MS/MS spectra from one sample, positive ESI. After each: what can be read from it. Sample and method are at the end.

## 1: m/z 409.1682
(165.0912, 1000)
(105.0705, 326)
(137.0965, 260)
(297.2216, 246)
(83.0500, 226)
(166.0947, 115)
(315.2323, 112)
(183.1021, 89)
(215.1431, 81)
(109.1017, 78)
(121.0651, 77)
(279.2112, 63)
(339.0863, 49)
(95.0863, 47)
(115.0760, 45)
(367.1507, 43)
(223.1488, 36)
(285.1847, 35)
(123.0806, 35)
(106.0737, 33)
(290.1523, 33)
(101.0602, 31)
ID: By mass alone: 137.0965 C9H13O+, 121.0651 C8H9O+, 109.1017 C8H13+, 105.0705 C8H9+, 83.0500 C5H7O+. Elutes at 602 s.

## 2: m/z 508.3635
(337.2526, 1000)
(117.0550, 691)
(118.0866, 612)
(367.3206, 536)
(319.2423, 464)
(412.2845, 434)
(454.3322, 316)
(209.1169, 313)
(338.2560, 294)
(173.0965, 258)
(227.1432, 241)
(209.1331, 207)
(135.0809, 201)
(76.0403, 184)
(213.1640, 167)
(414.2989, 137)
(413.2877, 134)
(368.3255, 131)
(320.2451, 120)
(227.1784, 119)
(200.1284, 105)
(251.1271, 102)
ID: Tentative composition C29H50NO6+. Class: Steroids and steroid derivatives. Elutes at 603 s.
Peak assignments: 76.0403 C2H6NO2+; 117.0550 C5H9O3+; 118.0866 C5H12NO2+; 135.0809 C9H11O+; 173.0965 C12H13O+; 200.1284 C10H18NO3+; 209.1169 C12H17O3+; 209.1331 C16H17+; 213.1640 C16H21+; 227.1432 C16H19O+; 367.3206 C23H43O3+; 412.2845 C26H38NO3+; 454.3322 C29H44NO3+

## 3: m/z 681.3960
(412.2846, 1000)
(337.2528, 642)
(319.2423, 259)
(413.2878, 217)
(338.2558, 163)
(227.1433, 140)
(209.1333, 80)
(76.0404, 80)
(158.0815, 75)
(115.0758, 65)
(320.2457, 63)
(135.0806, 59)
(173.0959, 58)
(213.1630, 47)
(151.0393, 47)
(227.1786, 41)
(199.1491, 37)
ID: By mass alone: 158.0815 C7H12NO3+, 115.0758 C6H11O2+. Candidate ion formulas, none certain: C35H57N2O11+ (score 0.24, explains 85%). Elutes at 599 s.

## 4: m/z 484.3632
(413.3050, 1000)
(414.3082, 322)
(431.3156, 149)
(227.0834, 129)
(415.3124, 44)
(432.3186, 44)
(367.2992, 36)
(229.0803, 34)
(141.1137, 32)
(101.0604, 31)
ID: [M+NH4]+ of C27H46O6; a weak lead is CC(CCCC(C)(O)C(=O)O)C1CCC2C3C(O)CC4CC(O)CCC4(C)C3CC(O)C12C or something close to it. Elutes at 596 s.
Peak assignments: 413.3050 C27H41O3+; 431.3156 C27H43O4+

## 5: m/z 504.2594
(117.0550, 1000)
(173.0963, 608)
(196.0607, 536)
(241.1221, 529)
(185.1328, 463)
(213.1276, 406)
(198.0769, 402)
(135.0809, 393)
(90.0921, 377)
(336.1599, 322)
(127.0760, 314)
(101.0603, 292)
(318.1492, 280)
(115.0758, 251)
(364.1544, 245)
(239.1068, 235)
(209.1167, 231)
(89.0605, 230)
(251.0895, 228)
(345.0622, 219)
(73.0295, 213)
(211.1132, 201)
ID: C27H38NO8+; most likely C27H37NO8 as [M+H]+. No structure assigned. Elutes at 602 s.
Peak assignments: 73.0295 C3H5O2+; 90.0921 C4H12NO+; 101.0603 C5H9O2+; 115.0758 C6H11O2+; 117.0550 C5H9O3+; 127.0760 C7H11O2+; 135.0809 C9H11O+; 173.0963 C12H13O+; 185.1328 C14H17+; 196.0607 C9H10NO4+; 198.0769 C9H12NO4+; 211.1132 C15H15O+; 213.1276 C15H17O+; 239.1068 C16H15O2+; 241.1221 C16H17O2+; 364.1544 C19H24O7+•

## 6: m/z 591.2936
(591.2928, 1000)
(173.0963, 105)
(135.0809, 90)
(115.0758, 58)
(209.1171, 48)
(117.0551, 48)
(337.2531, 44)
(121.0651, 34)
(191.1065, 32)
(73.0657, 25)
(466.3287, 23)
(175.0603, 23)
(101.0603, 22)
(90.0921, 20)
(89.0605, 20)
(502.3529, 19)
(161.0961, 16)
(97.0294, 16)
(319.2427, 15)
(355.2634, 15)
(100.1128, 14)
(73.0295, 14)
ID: By mass alone: 135.0809 C9H11O+, 121.0651 C8H9O+, 117.0551 C5H9O3+, 115.0758 C6H11O2+, 101.0603 C5H9O2+, 100.1128 C6H14N+, 97.0294 C5H5O2+, 90.0921 C4H12NO+, 89.0605 C4H9O2+, 73.0657 C4H9O+. Elutes at 599 s.

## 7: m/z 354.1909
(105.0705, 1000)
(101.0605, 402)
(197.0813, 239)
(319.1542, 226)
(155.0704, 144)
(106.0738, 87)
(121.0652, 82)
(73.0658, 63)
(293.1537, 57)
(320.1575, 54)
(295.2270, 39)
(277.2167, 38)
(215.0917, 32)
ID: C18H28NO6+; most likely C18H24O6 as [M+NH4]+. No structure assigned. Elutes at 601 s.
Peak assignments: 73.0658 C4H9O+; 101.0605 C5H9O2+; 105.0705 C8H9+; 121.0652 C8H9O+; 155.0704 C8H11O3+; 197.0813 C10H13O4+; 319.1542 C18H23O5+

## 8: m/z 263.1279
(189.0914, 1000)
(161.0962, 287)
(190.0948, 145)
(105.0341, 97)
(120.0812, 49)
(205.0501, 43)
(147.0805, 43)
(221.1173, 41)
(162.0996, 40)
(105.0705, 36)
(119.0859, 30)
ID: C15H19O4+; most likely C15H18O4 as [M+H]+. No structure assigned. Elutes at 600 s.
Peak assignments: 105.0341 C7H5O+; 147.0805 C10H11O+; 161.0962 C11H13O+; 189.0914 C12H13O2+; 205.0501 C11H9O4+; 221.1173 C13H17O3+

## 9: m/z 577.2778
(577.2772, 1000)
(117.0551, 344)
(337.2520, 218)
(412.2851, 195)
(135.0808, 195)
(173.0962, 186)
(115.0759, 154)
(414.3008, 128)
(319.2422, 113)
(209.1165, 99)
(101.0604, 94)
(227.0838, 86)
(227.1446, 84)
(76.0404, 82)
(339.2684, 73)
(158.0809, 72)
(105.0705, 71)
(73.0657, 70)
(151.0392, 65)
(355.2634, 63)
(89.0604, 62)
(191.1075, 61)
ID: By mass alone: 135.0808 C9H11O+, 117.0551 C5H9O3+, 115.0759 C6H11O2+, 105.0705 C8H9+, 101.0604 C5H9O2+, 89.0604 C4H9O2+, 73.0657 C4H9O+. Elutes at 603 s.

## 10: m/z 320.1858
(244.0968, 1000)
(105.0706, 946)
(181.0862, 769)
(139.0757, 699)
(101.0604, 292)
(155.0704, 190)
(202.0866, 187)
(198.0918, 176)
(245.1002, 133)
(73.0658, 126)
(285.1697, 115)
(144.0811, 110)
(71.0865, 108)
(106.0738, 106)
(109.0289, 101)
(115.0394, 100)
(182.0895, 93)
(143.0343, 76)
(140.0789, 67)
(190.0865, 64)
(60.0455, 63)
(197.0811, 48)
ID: Tentative composition C18H26NO4+. This ion alone may not settle the call. Elutes at 600 s.
Peak assignments: 71.0865 C5H11+; 73.0658 C4H9O+; 101.0604 C5H9O2+; 105.0706 C8H9+; 109.0289 C6H5O2+; 115.0394 C5H7O3+; 139.0757 C8H11O2+; 143.0343 C6H7O4+; 155.0704 C8H11O3+; 181.0862 C10H13O3+; 190.0865 C11H12NO2+; 197.0811 C10H13O4+; 202.0866 C12H12NO2+

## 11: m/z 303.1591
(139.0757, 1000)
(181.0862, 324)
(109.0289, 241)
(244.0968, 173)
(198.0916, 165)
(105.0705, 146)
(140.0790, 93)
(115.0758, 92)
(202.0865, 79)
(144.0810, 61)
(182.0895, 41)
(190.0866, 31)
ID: C18H23O4+; most likely C18H22O4 as [M+H]+. No structure assigned. Elutes at 599 s.
Peak assignments: 105.0705 C8H9+; 109.0289 C6H5O2+; 115.0758 C6H11O2+; 139.0757 C8H11O2+; 181.0862 C10H13O3+

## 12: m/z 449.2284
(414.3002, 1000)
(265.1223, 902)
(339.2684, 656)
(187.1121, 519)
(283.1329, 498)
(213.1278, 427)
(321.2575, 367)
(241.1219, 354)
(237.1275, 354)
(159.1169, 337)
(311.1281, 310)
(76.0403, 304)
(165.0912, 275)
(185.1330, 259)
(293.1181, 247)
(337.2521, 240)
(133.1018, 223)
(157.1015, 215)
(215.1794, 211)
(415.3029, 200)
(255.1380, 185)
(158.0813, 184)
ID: By mass alone: 159.1169 C12H15+, 157.1015 C12H13+, 133.1018 C10H13+, 76.0403 C2H6NO2+. Elutes at 601 s.

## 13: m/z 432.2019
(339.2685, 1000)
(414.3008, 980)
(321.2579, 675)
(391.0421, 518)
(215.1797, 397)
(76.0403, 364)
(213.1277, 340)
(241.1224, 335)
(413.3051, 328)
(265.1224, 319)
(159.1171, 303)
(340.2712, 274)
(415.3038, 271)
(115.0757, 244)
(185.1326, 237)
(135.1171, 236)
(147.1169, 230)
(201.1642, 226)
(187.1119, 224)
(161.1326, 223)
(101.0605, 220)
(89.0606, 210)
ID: Tentative composition C23H30NO7+. This ion alone may not settle the call. Elutes at 603 s.
Peak assignments: 76.0403 C2H6NO2+; 89.0606 C4H9O2+; 101.0605 C5H9O2+; 115.0757 C6H11O2+; 135.1171 C10H15+; 147.1169 C11H15+; 159.1171 C12H15+; 161.1326 C12H17+; 185.1326 C14H17+; 187.1119 C13H15O+; 201.1642 C15H21+; 213.1277 C15H17O+; 215.1797 C16H23+; 241.1224 C16H17O2+; 265.1224 C18H17O2+

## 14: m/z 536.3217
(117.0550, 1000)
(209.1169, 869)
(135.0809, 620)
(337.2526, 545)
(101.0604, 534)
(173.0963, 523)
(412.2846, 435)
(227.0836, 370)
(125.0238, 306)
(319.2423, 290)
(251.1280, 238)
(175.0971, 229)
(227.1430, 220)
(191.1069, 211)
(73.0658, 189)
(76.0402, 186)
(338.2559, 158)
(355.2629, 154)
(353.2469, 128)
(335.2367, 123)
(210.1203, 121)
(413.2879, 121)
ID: Tentative composition C29H46NO8+. Elutes at 602 s.
Peak assignments: 73.0658 C4H9O+; 76.0402 C2H6NO2+; 101.0604 C5H9O2+; 117.0550 C5H9O3+; 125.0238 C6H5O3+; 135.0809 C9H11O+; 173.0963 C12H13O+; 175.0971 C8H15O4+; 191.1069 C12H15O2+; 209.1169 C12H17O3+; 227.1430 C16H19O+; 251.1280 C14H19O4+; 337.2526 C24H33O+; 353.2469 C24H33O2+; 355.2629 C24H35O2+; 412.2846 C26H38NO3+

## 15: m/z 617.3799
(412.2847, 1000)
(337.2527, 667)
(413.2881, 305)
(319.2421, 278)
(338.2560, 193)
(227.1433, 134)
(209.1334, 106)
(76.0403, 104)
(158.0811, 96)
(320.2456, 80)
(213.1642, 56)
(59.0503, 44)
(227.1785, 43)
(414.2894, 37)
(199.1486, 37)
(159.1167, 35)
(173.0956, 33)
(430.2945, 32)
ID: By mass alone: 76.0403 C2H6NO2+. Candidate ion formulas, none certain: C34H53N2O8+ (score 0.19, explains 91%). Elutes at 598 s.

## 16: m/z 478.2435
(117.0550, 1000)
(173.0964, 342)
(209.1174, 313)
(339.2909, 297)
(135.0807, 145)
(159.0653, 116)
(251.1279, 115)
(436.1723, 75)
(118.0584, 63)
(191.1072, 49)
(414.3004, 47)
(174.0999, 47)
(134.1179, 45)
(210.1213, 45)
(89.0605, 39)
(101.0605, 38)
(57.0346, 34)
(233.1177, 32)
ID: [M+NH4]+ of C25H32O8; a weak lead is CC(=O)OCC(O)COc1ccc(C(C)(C)c2ccc(OCC(O)COC(C)=O)cc2)cc1 or something close to it. Elutes at 596 s.
Structure candidates for C25H32O8 [M+NH4]+, most likely first: CC(=O)OCC(O)COc1ccc(C(C)(C)c2ccc(OCC(O)COC(C)=O)cc2)cc1: 0.23; CC(=O)OCC(O)COc1ccc(C(C)(C)c2ccc(OCC(CO)OC(C)=O)cc2)cc1: 0.04; other: 0.73
Peak assignments: 117.0550 C5H9O3+; 135.0807 C9H11O+; 159.0653 C7H11O4+; 173.0964 C12H13O+; 191.1072 C12H15O2+; 209.1174 C12H17O3+; 251.1279 C14H19O4+

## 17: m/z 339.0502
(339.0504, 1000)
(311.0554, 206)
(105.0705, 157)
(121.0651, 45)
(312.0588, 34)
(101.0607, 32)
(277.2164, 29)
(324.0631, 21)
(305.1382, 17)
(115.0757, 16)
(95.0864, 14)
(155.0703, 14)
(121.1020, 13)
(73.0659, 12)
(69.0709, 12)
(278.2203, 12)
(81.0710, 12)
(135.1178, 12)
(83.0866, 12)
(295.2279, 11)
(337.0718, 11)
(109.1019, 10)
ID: Losses from the precursor: CO to 311.0554. By mass alone: 121.0651 C8H9O+, 115.0757 C6H11O2+, 105.0705 C8H9+, 101.0607 C5H9O2+, 95.0864 C7H11+, 83.0866 C6H11+. Candidate ion formulas, none certain: C18H11O7+ (score 0.65, explains 53%); C13H16NaO7S+ (score 0.25, explains 60%). Top candidate: [M+H]+ of C18H10O7. Elutes at 599 s.

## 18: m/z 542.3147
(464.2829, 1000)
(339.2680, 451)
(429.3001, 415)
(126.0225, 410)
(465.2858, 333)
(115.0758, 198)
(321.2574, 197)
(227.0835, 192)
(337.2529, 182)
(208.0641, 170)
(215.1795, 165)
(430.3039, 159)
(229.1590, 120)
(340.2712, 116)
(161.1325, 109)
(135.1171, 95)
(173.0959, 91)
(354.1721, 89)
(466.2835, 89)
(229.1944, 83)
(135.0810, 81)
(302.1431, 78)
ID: C28H48NO7S+; most likely C28H47NO7S as [M+H]+. No structure assigned. Elutes at 603 s.
Structure candidates for C28H47NO7S [M+H]+, most likely first: CC(=O)OC1CCC2(C)C(C1)CC(O)C1C2CCC2(C)C(C(C)CCC(=O)NCCS(=O)(=O)O)CCC12: 0.09; CC(=O)OC1CCC2(C)C(CCC3C2CC(O)C2(C)C(C(C)CCC(=O)NCCS(=O)(=O)O)CCC32)C1 (in silico): 0.03; other: 0.88
Peak assignments: 115.0758 C6H11O2+; 126.0225 C2H8NO3S+; 135.0810 C9H11O+; 135.1171 C10H15+; 161.1325 C12H17+; 173.0959 C12H13O+; 208.0641 C7H14NO4S+; 215.1795 C16H23+; 229.1590 C16H21O+; 302.1431 C14H24NO4S+; 339.2680 C24H35O+; 429.3001 C27H41O4+; 464.2829 C26H42NO4S+

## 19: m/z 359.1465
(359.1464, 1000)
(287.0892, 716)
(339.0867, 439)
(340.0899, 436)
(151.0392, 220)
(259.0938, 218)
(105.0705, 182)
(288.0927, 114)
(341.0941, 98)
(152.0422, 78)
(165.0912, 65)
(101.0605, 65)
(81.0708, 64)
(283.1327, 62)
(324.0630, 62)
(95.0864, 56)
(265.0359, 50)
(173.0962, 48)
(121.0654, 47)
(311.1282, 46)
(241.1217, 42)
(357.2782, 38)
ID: C18H24NaO6+; most likely C18H24O6 as [M+Na]+. No structure assigned. Elutes at 602 s.
Peak assignments: 81.0708 C6H9+; 95.0864 C7H11+; 101.0605 C5H9O2+; 105.0705 C8H9+; 121.0654 C8H9O+; 151.0392 C8H7O3+; 165.0912 C10H13O2+; 173.0962 C12H13O+; 241.1217 C14H18NaO2+; 259.0938 C13H16NaO4+; 287.0892 C14H16NaO5+; 359.1464 precursor

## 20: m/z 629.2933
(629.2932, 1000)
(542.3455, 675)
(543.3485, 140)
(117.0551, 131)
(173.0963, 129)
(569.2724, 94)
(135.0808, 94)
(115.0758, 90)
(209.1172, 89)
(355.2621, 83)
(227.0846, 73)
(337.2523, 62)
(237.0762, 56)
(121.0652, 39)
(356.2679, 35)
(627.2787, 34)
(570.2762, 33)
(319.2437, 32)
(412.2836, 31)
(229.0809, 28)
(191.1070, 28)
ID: Losses from the precursor: C2H4O2 to 569.2724. By mass alone: 135.0808 C9H11O+, 121.0652 C8H9O+, 117.0551 C5H9O3+, 115.0758 C6H11O2+. Elutes at 600 s.

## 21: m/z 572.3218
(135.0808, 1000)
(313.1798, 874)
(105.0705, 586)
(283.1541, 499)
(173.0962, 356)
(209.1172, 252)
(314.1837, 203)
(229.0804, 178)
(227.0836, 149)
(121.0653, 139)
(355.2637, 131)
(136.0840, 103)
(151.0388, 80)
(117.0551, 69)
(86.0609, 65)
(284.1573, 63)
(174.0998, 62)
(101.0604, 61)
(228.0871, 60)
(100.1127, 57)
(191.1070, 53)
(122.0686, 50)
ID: By mass alone: 135.0808 C9H11O+, 121.0653 C8H9O+, 117.0551 C5H9O3+, 105.0705 C8H9+, 101.0604 C5H9O2+, 100.1127 C6H14N+, 86.0609 C4H8NO+. Elutes at 602 s.

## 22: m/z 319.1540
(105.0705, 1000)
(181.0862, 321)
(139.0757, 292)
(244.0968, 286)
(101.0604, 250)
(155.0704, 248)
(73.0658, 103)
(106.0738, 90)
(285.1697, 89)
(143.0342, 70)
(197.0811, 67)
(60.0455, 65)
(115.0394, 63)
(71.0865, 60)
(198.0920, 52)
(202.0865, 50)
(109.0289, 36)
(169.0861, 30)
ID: Tentative composition C18H23O5+. This ion alone may not settle the call. Elutes at 600 s.
Peak assignments: 71.0865 C5H11+; 73.0658 C4H9O+; 101.0604 C5H9O2+; 105.0705 C8H9+; 115.0394 C5H7O3+; 139.0757 C8H11O2+; 143.0342 C6H7O4+; 155.0704 C8H11O3+; 181.0862 C10H13O3+; 197.0811 C10H13O4+

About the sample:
Organism or sample type: Fusarium fujikuroi
Acquired on: Q Exactive
Sample metadata: treatment: conditioned medium of R. solanacearum GMI1000 (ralsolamycin producer); medium: low-nitrogen ICI medium (6 mM NH4NO3); material: culture extract
Data set: Fusarium
